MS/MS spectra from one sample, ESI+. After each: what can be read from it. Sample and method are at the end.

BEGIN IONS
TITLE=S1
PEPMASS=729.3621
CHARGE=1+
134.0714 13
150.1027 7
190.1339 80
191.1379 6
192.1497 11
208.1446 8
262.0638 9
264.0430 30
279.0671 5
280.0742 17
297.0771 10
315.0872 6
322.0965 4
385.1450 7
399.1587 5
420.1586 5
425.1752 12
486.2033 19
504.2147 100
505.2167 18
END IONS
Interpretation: Low-mass fragments fit 150.1027 C8H12N3+, 134.0714 C7H8N3+. No formula scored well. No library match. It comes off at 1.2 min.

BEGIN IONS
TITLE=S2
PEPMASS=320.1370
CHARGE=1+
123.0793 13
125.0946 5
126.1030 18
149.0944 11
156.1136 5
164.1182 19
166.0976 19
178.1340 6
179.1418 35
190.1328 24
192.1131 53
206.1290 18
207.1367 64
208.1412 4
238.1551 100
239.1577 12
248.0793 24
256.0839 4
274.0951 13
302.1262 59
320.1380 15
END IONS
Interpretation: Low-mass fragments fit 166.0976 C8H12N3O+, 164.1182 C9H14N3+, 126.1030 C6H12N3+. No formula scored well. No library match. It comes off at 1.2 min.

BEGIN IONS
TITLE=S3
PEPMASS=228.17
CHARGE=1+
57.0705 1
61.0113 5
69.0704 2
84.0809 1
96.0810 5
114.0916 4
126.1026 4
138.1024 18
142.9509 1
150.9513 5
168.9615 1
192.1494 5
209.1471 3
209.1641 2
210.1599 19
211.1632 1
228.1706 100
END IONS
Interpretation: Low-mass fragments fit 138.1024 C7H12N3+, 126.1026 C6H12N3+, 114.0916 C6H12NO+, 96.0810 C6H10N+, 84.0809 C5H10N+, 69.0704 C5H9+. No formula scored well. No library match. It comes off at 1.1 min.

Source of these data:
Species: Euphorbiaceae
Acquired on: Q-Exactive Plus
Preparation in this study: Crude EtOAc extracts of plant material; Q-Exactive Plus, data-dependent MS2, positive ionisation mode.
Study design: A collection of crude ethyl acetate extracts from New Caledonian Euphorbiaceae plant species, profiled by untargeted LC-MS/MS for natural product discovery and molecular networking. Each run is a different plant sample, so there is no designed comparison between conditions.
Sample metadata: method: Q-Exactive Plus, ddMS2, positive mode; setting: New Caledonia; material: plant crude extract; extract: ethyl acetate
Study: New Caledonian Euphorbiaceae part1
Tags: euphorbiaceae, new-caledonia
